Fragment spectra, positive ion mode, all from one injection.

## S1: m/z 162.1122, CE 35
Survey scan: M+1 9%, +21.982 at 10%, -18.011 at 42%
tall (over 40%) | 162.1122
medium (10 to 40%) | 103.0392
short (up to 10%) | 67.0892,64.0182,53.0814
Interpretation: Ion formula probably C7H16NO3+. Confidence 0.90. Eluted at 1472 s.
Fragment ions: 64.0182 C4H2N+ (loss of C3H14O3); 103.0392 C4H7O3+ (loss of C3H9N); 162.1122 C7H16NO3+ precursor

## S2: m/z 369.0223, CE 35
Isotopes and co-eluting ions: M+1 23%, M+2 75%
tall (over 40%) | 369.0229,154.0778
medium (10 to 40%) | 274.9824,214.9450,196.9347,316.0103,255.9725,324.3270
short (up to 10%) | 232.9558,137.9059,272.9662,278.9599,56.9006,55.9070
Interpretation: Tentative formulas, best first: C16H15Cl2N2O2S+ (score 0.32, explains 73%). Eluted at 1479 s.

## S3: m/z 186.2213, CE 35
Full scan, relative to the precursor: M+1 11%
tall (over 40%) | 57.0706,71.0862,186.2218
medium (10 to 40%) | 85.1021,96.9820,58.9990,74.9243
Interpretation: Composition C12H28N+; not identified further. This scan alone may not settle the call. Confidence 0.98. Eluted at 1489 s.
Fragment ions: 57.0706 C4H9+ (loss of C8H19N); 71.0862 C5H11+ (loss of C7H17N); 85.1021 C6H13+ (loss of C6H15N); 186.2218 C12H28N+ precursor

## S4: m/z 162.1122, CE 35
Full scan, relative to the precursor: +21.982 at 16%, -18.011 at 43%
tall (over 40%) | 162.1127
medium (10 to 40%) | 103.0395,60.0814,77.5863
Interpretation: Composition C7H16NO3+; not identified further. This scan alone may not settle the call. Confidence 0.98. Eluted at 1496 s.
Fragment ions: 60.0814 C3H10N+ (loss of C4H6O3); 103.0395 C4H7O3+ (loss of C3H9N); 162.1127 C7H16NO3+ precursor

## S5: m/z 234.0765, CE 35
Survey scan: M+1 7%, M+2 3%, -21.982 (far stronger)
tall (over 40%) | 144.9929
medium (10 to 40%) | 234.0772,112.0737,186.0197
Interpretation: [M+Na]+ of C7H17NO4S; best candidate, uncertain: C[N+](C)(CCO)CCCS(=O)(=O)[O-]. Class: Organic sulfonic acids and derivatives. Confidence 0.53. Eluted at 1496 s.
Structure candidates for C7H17NO4S [M+Na]+, most likely first: C[N+](C)(CCO)CCCS(=O)(=O)[O-], p=0.53; none of these, p=0.47
Fragment ions: 112.0737 C4H11NNaO+ (loss of C3H6O3S); 144.9929 C3H6NaO3S+ (loss of C4H11NO); 234.0772 C7H17NNaO4S+ precursor

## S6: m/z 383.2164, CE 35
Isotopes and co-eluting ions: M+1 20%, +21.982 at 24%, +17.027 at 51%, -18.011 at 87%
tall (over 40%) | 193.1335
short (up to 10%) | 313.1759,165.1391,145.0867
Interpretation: Tentative formulas, best first: C19H31N2O6+ (score 0.71, explains 65%). If right, neutral C19H30N2O6, [M+H]+. If C19H31N2O6+: peaks explained: 313.1759 C15H25N2O5+, 193.1335 C11H17N2O+, 165.1391 C10H17N2+, 145.0867 C7H13O3+. Eluted at 1499 s.

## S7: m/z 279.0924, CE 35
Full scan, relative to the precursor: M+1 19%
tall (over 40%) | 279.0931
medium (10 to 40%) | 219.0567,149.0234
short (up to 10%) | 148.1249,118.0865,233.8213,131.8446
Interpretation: Composition C18H16OP+; not identified further. This scan alone may not settle the call. Eluted at 1503 s.

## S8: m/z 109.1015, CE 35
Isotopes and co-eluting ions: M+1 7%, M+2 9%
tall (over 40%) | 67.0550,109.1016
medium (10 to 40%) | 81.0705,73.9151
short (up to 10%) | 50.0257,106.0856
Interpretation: Ion formula probably C8H13+. Confidence 0.78. Eluted at 1512 s.
Fragment ions: 67.0550 C5H7+ (loss of C3H6); 81.0705 C6H9+ (loss of C2H4); 109.1016 C8H13+ precursor

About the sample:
Species: Mus musculus
Instrument: Thermo Q Exactive Orbitrap
Study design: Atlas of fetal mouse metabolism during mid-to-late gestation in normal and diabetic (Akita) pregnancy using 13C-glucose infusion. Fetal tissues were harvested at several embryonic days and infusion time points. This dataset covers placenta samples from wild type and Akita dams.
Sample: method: HILIC, polarity switching, 13C-glucose tracing; genotype: wild type; material: placenta; chromatography: HILIC; SeQuant ZIC-HILIC (150 x 2.1mm,5um)
Study: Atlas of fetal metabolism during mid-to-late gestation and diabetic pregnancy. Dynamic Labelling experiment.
